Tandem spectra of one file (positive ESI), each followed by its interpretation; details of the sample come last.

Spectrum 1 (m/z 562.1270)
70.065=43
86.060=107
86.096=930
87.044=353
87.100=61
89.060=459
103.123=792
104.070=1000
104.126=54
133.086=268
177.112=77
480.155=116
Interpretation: Formula candidates: C28H24N3O8S+ (85% of fragment height). Low-mass fragments fit 104.070 C4H10NO2+, 103.123 C5H15N2+, 89.060 C4H9O2+, 87.044 C4H7O2+, 86.096 C5H12N+, 86.060 C4H8NO+. tR 162 s.

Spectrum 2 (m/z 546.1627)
70.065=235 <C4H8N+>
72.081=126 <C4H10N+>
84.045=80 <C4H6NO+>
84.081=150 <C5H10N+>
86.096=372 <C5H12N+>
87.044=96 <C4H7O2+>
88.076=584 <C4H10NO+>
88.112=406 <C5H14N+>
89.060=1000 <C4H9O2+>
101.071=93 <C4H9N2O+>
129.102=151 <C6H13N2O+>
133.086=562
148.004=46 <C2H7NNaO3S+>
177.112=172 <C8H17O4+>
187.144=71 <C9H19N2O2+>
201.123=66 <C9H17N2O3+>
207.053=69 <C11H8N2NaO+>
215.139=68 <C10H19N2O3+>
233.069=97
249.117=133
251.080=48
277.095=61 <C15H14N2NaO2+>
299.110=123
436.194=94
464.191=55 <C22H27N5NaO5+>
499.231=291
500.233=105
501.217=90
Interpretation: Best ion formula, uncertain: C22H29N5NaO8S+. This ion alone may not settle the call. tR 163 s.

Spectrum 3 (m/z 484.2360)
55.055=41 <C4H7+>
70.065=107 <C4H8N+>
72.081=186 <C4H10N+>
84.081=100 <C5H10N+>
86.096=203 <C5H12N+>
89.060=139
101.060=88 <C5H9O2+>
129.102=229
133.086=66
136.076=44 <C8H10NO+>
157.101=42 <C12H13+>
164.071=178 <C9H10NO2+>
172.097=52 <C8H14NO3+>
187.108=69
213.164=46 <C16H21+>
222.124=47
240.134=125
249.117=96
251.179=80 <C19H23+>
271.130=419
353.219=82
368.258=146
386.269=1000 <C24H36NO3+>
387.214=521
387.271=101
388.215=44
404.279=311 <C24H38NO4+>
484.236=699 <C24H38NO7S+ precursor>
Interpretation: Best ion formula, uncertain: C24H38NO7S+. tR 168 s.

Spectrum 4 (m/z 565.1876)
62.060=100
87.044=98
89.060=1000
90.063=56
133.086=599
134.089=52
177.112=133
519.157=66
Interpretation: Formula candidates: C22H33N2O15+ (82% of fragment height). Low-mass fragments fit 89.060 C4H9O2+, 87.044 C4H7O2+, 62.060 C2H8NO+. tR 170 s.

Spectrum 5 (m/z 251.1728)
57.034=85 <C3H5O+>
59.050=1000 <C3H7O+>
69.070=80 <C5H9+>
70.065=60 <C4H8N+>
72.081=142 <C4H10N+>
74.060=61 <C3H8NO+>
84.045=60 <C4H6NO+>
84.081=229 <C5H10N+>
85.028=107 <C4H5O2+>
86.096=552 <C5H12N+>
87.044=45 <C4H7O2+>
89.060=87
102.055=65 <C4H8NO2+>
105.070=83 <C8H9+>
117.091=139 <C6H13O2+>
120.065=120
129.102=237 <C6H13N2O+>
132.102=60 <C6H14NO2+>
137.096=61 <C9H13O+>
240.134=69
Interpretation: Ion C12H24N2NaO2+, likely [M+Na]+ of C12H24N2O2; structure open. This ion alone may not settle the call. tR 170 s.

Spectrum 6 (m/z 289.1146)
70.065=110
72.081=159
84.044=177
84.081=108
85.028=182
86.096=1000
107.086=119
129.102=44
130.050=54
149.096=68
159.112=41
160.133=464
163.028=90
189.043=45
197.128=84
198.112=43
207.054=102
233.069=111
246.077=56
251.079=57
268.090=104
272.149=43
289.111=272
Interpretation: Low-mass fragments fit 149.096 C10H13O+, 130.050 C5H8NO3+, 107.086 C8H11+, 86.096 C5H12N+, 85.028 C4H5O2+, 84.081 C5H10N+, 84.044 C4H6NO+, 72.081 C4H10N+, 70.065 C4H8N+. tR 170 s.

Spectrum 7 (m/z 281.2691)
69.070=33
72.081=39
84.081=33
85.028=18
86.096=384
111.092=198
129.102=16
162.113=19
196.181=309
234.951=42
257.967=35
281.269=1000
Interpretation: Formula candidates: C16H33N4+ (66% of fragment height). Low-mass fragments fit 111.092 C6H11N2+, 86.096 C5H12N+, 84.081 C5H10N+, 72.081 C4H10N+, 69.070 C5H9+. tR 173 s.

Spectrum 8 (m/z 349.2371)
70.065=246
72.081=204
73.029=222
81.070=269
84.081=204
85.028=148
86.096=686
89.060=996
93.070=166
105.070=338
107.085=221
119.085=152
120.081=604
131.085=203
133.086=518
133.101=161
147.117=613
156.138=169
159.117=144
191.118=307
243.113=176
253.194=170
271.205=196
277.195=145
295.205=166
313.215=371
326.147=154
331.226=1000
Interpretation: Precursor loses H2O to 331.226, 2 H2O to 313.215, 3 H2O to 295.205. Low-mass fragments fit 159.117 C12H15+, 156.138 C9H18NO+, 147.117 C11H15+, 131.085 C10H11+, 120.081 C8H10N+, 119.085 C9H11+, 107.085 C8H11+, 105.070 C8H9+, 93.070 C7H9+, 89.060 C4H9O2+, 86.096 C5H12N+, 85.028 C4H5O2+, 84.081 C5H10N+, 81.070 C6H9+, 73.029 C3H5O2+, 72.081 C4H10N+, 70.065 C4H8N+. tR 179 s.

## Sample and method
Organism: Homo sapiens
MS platform: Q Exactive
Study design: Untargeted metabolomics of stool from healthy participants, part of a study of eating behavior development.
Clinical group: healthy
Extract: ethanol-water (9:1)
Method: C18 RP-UHPLC, Q Exactive, positive mode
Material: stool
Project: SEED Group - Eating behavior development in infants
